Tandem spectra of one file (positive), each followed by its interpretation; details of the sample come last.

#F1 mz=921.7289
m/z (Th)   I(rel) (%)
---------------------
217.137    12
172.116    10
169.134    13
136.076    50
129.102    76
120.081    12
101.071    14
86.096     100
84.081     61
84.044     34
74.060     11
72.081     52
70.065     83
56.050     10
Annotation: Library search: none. No confident formula. Low-mass fragments fit 169.134 C9H17N2O+, 136.076 C8H10NO+, 129.102 C6H13N2O+, 120.081 C8H10N+, 101.071 C4H9N2O+, 86.096 C5H12N+, 84.081 C5H10N+, 84.044 C4H6NO+, 74.060 C3H8NO+, 72.081 C4H10N+, 70.065 C4H8N+, 56.050 C3H6N+. Possible markers: 136.076 (tyrosine immonium), 86.096 (leucine or isoleucine immonium), 84.081 (lysine or pipecolate immonium). tR 4.1 min.

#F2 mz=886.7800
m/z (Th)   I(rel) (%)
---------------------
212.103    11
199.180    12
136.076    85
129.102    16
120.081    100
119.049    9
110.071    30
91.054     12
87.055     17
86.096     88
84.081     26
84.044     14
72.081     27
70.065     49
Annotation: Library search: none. No confident formula. Low-mass fragments fit 136.076 C8H10NO+, 129.102 C6H13N2O+, 120.081 C8H10N+, 110.071 C5H8N3+, 91.054 C7H7+, 87.055 C3H7N2O+, 86.096 C5H12N+, 84.081 C5H10N+, 84.044 C4H6NO+, 72.081 C4H10N+, 70.065 C4H8N+. Possible markers: 136.076 (tyrosine immonium), 120.081 (phenylalanine immonium), 110.071 (histidine immonium). tR 4.4 min.

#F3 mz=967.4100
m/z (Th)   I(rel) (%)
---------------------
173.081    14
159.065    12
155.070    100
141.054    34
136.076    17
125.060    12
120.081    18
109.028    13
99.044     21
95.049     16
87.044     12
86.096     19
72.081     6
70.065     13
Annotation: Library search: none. No confident formula. Low-mass fragments fit 159.065 C7H11O4+, 155.070 C8H11O3+, 136.076 C8H10NO+, 125.060 C7H9O2+, 120.081 C8H10N+, 109.028 C6H5O2+, 99.044 C5H7O2+, 95.049 C6H7O+, 87.044 C4H7O2+, 86.096 C5H12N+, 72.081 C4H10N+, 70.065 C4H8N+. Possible markers: 136.076 (tyrosine immonium), 120.081 (phenylalanine immonium), 86.096 (leucine or isoleucine immonium). tR 4.8 min.

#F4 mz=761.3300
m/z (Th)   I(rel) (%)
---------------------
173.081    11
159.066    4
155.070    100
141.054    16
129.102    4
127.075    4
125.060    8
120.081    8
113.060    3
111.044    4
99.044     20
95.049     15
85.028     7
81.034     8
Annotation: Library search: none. No confident formula. Low-mass fragments fit 155.070 C8H11O3+, 125.060 C7H9O2+, 120.081 C8H10N+, 99.044 C5H7O2+, 95.049 C6H7O+, 85.028 C4H5O2+, 81.034 C5H5O+. tR 4.7 min.

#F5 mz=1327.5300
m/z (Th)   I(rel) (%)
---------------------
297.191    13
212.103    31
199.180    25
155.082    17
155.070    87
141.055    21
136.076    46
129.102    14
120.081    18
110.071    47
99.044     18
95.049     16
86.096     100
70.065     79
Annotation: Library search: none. No confident formula. Low-mass fragments fit 155.082 C7H11N2O2+, 155.070 C8H11O3+, 141.055 C7H9O3+, 136.076 C8H10NO+, 129.102 C6H13N2O+, 120.081 C8H10N+, 110.071 C5H8N3+, 99.044 C5H7O2+, 95.049 C6H7O+, 86.096 C5H12N+, 70.065 C4H8N+. Possible markers: 136.076 (tyrosine immonium), 120.081 (phenylalanine immonium), 110.071 (histidine immonium). tR 4.6 min.

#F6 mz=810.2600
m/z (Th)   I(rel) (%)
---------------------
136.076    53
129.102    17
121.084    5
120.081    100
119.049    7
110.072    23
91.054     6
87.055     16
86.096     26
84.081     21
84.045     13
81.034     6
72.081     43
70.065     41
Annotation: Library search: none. No confident formula. Low-mass fragments fit 136.076 C8H10NO+, 129.102 C6H13N2O+, 120.081 C8H10N+, 91.054 C7H7+, 87.055 C3H7N2O+, 86.096 C5H12N+, 84.081 C5H10N+, 84.045 C4H6NO+, 81.034 C5H5O+, 72.081 C4H10N+, 70.065 C4H8N+. Possible markers: 136.076 (tyrosine immonium), 120.081 (phenylalanine immonium), 86.096 (leucine or isoleucine immonium). tR 4.4 min.

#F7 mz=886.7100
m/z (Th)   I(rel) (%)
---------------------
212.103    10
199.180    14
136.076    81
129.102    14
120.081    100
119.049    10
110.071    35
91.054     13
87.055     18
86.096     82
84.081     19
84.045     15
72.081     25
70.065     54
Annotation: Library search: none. No confident formula. Low-mass fragments fit 136.076 C8H10NO+, 129.102 C6H13N2O+, 120.081 C8H10N+, 110.071 C5H8N3+, 91.054 C7H7+, 87.055 C3H7N2O+, 86.096 C5H12N+, 84.081 C5H10N+, 84.045 C4H6NO+, 72.081 C4H10N+, 70.065 C4H8N+. Possible markers: 136.076 (tyrosine immonium), 120.081 (phenylalanine immonium), 110.071 (histidine immonium). tR 4.5 min.

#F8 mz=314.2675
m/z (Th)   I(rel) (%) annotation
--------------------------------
314.268    100        C18H36NO3+ (precursor)
296.257    52         C18H34NO2+ loss of H2O
278.247    20         C18H32NO+ loss of 2 H2O
232.927    6
149.059    28
142.159    6          C9H20N+ loss of C9H16O3
135.117    6          C10H15+ loss of C8H21NO3
121.101    5          C9H13+ loss of C9H23NO3
109.101    7          C8H13+
107.085    6          C8H11+
95.085     8          C7H11+
81.070     16         C6H9+
71.086     5          C5H11+
69.070     9          C5H9+
Annotation: Best ion formula, uncertain: C18H36NO3+. tR 4.5 min.

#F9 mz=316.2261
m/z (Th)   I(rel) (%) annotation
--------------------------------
316.227    100        C20H30NO2+ (precursor)
288.195    3          C18H26NO2+ loss of C2H4
190.158    5          C13H20N+ loss of C7H10O2
173.137    4
164.143    8          C11H18N+ loss of C9H12O2
152.143    4          C10H18N+ loss of C10H12O2
149.060    5          C9H9O2+ loss of C11H21N
147.081    8          C10H11O+ loss of C10H19NO
141.055    5
138.128    13         C9H16N+ loss of C11H14O2
119.085    9          C9H11+ loss of C11H19NO2
109.029    5          C6H5O2+
105.070    14         C8H9+
67.055     3          C5H7+
Annotation: Best ion formula, uncertain: C20H30NO2+. tR 4.6 min.

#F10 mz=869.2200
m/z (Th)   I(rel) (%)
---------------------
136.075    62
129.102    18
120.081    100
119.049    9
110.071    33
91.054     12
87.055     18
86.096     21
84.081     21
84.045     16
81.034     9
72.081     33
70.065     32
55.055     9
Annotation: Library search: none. No confident formula. Low-mass fragments fit 136.075 C8H10NO+, 129.102 C6H13N2O+, 120.081 C8H10N+, 110.071 C5H8N3+, 91.054 C7H7+, 87.055 C3H7N2O+, 86.096 C5H12N+, 84.081 C5H10N+, 84.045 C4H6NO+, 81.034 C5H5O+, 72.081 C4H10N+, 70.065 C4H8N+, 55.055 C4H7+. Possible markers: 136.075 (tyrosine immonium), 120.081 (phenylalanine immonium), 110.071 (histidine immonium). tR 4.3 min.

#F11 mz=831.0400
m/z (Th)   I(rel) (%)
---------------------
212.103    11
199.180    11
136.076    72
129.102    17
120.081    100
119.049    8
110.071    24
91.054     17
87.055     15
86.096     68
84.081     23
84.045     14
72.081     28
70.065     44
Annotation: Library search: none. No confident formula. Low-mass fragments fit 136.076 C8H10NO+, 129.102 C6H13N2O+, 120.081 C8H10N+, 110.071 C5H8N3+, 91.054 C7H7+, 87.055 C3H7N2O+, 86.096 C5H12N+, 84.081 C5H10N+, 84.045 C4H6NO+, 72.081 C4H10N+, 70.065 C4H8N+. Possible markers: 136.076 (tyrosine immonium), 120.081 (phenylalanine immonium), 110.071 (histidine immonium). tR 4.4 min.

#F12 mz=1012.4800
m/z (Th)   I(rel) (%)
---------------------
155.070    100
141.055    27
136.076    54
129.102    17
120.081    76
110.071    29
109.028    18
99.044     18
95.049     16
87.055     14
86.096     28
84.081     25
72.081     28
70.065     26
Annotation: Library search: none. No confident formula. Low-mass fragments fit 155.070 C8H11O3+, 141.055 C7H9O3+, 136.076 C8H10NO+, 129.102 C6H13N2O+, 120.081 C8H10N+, 110.071 C5H8N3+, 109.028 C6H5O2+, 99.044 C5H7O2+, 95.049 C6H7O+, 87.055 C3H7N2O+, 86.096 C5H12N+, 84.081 C5H10N+, 72.081 C4H10N+, 70.065 C4H8N+. Possible markers: 136.076 (tyrosine immonium), 120.081 (phenylalanine immonium), 110.071 (histidine immonium). tR 4.9 min.

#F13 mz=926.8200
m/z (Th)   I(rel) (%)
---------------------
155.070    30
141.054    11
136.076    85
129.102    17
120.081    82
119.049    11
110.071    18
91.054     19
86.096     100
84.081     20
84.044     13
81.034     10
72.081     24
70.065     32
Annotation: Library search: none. No confident formula. Low-mass fragments fit 155.070 C8H11O3+, 141.054 C7H9O3+, 136.076 C8H10NO+, 129.102 C6H13N2O+, 120.081 C8H10N+, 110.071 C5H8N3+, 91.054 C7H7+, 86.096 C5H12N+, 84.081 C5H10N+, 84.044 C4H6NO+, 81.034 C5H5O+, 72.081 C4H10N+, 70.065 C4H8N+. Possible markers: 136.076 (tyrosine immonium), 120.081 (phenylalanine immonium), 110.071 (histidine immonium). tR 4.7 min.

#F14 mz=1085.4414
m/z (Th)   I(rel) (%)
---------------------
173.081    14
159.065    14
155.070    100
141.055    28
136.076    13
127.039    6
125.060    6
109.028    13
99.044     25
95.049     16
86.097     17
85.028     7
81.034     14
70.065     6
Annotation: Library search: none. No confident formula. Low-mass fragments fit 159.065 C7H11O4+, 155.070 C8H11O3+, 141.055 C7H9O3+, 136.076 C8H10NO+, 127.039 C6H7O3+, 125.060 C7H9O2+, 109.028 C6H5O2+, 99.044 C5H7O2+, 95.049 C6H7O+, 86.097 C5H12N+, 85.028 C4H5O2+, 81.034 C5H5O+, 70.065 C4H8N+. Possible markers: 86.097 (leucine or isoleucine immonium). tR 4.8 min.

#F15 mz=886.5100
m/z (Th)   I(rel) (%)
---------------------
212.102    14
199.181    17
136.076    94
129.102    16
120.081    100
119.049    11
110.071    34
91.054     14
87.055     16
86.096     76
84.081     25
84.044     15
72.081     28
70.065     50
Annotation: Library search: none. No confident formula. Low-mass fragments fit 136.076 C8H10NO+, 129.102 C6H13N2O+, 120.081 C8H10N+, 110.071 C5H8N3+, 91.054 C7H7+, 87.055 C3H7N2O+, 86.096 C5H12N+, 84.081 C5H10N+, 84.044 C4H6NO+, 72.081 C4H10N+, 70.065 C4H8N+. Possible markers: 136.076 (tyrosine immonium), 120.081 (phenylalanine immonium), 110.071 (histidine immonium). tR 4.6 min.

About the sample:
Sample origin: Homo sapiens
Instrument: Q Exactive
Preparation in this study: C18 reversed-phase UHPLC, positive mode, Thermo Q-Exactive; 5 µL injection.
Run details: method: C18 reversed-phase, positive mode, Q Exactive; time: 16:00
Title: SEED - - part 1 Jan 2018
MassIVE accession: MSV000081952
